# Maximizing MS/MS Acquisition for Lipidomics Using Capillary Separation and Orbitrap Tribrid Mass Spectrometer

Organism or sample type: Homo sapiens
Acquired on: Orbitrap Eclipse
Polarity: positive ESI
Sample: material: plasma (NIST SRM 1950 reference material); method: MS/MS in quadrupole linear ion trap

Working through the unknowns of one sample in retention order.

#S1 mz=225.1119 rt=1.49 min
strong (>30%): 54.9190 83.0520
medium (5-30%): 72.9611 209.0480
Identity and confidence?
Ion formula C12H17O4+; adduct and structure open. A better scan would help confirm this. Some main peaks are unassigned, so the spectrum may be mixed.

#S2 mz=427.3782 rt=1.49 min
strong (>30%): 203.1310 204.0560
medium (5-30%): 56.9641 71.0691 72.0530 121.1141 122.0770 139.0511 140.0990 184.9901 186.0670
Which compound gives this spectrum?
Ion formula C26H51O4+; adduct and structure open. A better scan would help confirm this. Some main peaks are unassigned, so the spectrum may be mixed.

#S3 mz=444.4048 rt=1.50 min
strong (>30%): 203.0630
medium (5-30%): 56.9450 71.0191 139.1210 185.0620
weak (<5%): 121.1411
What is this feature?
Ion formula C26H54NO4+; adduct and structure open. A better scan would help confirm this. Some main peaks are unassigned, so the spectrum may be mixed.

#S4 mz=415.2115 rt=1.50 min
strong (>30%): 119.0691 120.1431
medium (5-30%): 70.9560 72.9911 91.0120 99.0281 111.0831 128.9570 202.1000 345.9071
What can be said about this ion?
Best ion formula, uncertain: C24H31O6+.
Assigned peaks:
72.9911 C2HO3+
119.0691 C5H11O3+

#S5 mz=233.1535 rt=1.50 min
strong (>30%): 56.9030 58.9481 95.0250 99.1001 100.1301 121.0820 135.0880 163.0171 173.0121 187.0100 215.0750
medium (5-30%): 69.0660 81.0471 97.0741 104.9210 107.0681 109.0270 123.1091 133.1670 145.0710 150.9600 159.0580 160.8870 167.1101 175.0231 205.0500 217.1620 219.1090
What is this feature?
Best ion formula, uncertain: C15H21O2+. Some main peaks are unassigned, so the spectrum may be mixed.

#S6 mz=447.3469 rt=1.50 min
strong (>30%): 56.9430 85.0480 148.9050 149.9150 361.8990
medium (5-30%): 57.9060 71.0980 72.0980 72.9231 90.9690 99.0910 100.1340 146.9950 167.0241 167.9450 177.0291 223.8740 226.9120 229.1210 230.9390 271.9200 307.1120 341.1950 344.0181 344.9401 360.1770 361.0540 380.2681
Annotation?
Best ion formula, uncertain: C28H47O4+. A better scan would help confirm this. Some main peaks are unassigned, so the spectrum may be mixed.

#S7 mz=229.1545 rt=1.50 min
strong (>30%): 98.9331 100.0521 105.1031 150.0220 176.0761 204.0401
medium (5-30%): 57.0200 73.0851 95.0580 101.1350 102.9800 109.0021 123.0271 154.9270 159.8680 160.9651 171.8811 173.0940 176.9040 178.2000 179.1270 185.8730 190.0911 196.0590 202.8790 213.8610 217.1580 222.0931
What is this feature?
Best ion formula, uncertain: C11H21N2O3+. A better scan would help confirm this. Some main peaks are unassigned, so the spectrum may be mixed.

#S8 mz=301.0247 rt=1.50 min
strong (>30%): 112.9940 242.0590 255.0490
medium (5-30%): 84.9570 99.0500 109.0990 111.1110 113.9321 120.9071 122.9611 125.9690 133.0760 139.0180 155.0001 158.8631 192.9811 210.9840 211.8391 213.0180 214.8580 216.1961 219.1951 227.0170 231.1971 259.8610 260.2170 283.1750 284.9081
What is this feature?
No formula scored well. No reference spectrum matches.

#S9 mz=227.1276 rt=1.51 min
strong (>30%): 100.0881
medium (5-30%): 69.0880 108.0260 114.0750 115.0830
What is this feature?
Best ion formula, uncertain: C12H19O4+.
Candidates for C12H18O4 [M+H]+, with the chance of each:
Dibutyl squarate, CCCCOc1c(OCCCC)c(=O)c1=O: 7%
CCCCOC(=O)C1=CC(=O)CC(C)(C)O1: 3%
none of these: 90%

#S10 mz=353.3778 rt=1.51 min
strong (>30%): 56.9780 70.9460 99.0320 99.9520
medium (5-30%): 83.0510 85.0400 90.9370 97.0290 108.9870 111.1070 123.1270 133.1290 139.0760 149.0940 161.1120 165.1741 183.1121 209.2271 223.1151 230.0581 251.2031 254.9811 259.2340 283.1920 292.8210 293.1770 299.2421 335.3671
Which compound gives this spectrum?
Losses from the precursor: H2O to 335.3671. No formula scored well. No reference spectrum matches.

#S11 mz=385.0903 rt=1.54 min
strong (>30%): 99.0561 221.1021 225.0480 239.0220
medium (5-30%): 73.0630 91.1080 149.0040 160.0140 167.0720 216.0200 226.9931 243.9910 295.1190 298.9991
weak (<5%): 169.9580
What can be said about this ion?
Likely siloxane background ion. A better scan would help confirm this.

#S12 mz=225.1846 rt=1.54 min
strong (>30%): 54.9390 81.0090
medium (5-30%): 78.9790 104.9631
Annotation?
Ion formula C14H25O2+; adduct and structure open. A better scan would help confirm this. Some main peaks are unassigned, so the spectrum may be mixed.

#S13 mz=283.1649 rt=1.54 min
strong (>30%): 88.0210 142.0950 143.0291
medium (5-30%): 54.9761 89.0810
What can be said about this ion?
Best ion formula, uncertain: C14H23N2O4+. A better scan would help confirm this. Some main peaks are unassigned, so the spectrum may be mixed.

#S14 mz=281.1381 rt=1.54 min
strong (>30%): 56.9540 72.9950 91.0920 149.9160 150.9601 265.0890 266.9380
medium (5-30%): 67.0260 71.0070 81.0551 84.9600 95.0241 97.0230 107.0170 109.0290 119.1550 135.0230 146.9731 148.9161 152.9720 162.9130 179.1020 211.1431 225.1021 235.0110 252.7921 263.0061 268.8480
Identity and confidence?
No formula scored well. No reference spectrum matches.

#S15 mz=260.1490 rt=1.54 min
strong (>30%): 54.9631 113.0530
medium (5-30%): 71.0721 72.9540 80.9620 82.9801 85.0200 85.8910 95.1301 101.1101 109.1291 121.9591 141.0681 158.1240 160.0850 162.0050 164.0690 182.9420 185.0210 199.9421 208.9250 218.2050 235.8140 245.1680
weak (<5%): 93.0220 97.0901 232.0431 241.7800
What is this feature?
Best ion formula, uncertain: C12H22NO5+. A better scan would help confirm this. Some main peaks are unassigned, so the spectrum may be mixed.

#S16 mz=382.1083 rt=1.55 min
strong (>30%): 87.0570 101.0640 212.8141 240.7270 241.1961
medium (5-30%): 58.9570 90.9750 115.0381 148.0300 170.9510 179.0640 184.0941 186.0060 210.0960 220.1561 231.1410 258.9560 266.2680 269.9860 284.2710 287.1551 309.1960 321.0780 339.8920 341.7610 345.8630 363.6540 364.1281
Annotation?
No formula scored well. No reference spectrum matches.

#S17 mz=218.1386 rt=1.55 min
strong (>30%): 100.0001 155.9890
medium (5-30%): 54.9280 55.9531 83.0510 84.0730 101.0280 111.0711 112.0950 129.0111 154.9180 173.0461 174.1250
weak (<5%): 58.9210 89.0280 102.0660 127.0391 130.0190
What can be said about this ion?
Best ion formula, uncertain: C10H20NO4+. Some main peaks are unassigned, so the spectrum may be mixed.

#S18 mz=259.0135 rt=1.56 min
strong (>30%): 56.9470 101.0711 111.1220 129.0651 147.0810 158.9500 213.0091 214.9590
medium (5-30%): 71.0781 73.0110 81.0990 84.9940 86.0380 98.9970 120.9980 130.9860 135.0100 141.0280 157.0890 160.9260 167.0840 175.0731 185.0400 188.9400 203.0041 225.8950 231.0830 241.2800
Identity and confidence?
No formula scored well. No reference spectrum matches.

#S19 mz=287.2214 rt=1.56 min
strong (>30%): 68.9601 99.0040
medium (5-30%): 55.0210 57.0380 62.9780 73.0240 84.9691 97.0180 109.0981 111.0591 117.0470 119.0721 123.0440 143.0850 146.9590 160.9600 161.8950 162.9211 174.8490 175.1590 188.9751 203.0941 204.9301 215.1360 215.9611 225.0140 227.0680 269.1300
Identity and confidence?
No formula scored well. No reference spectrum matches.
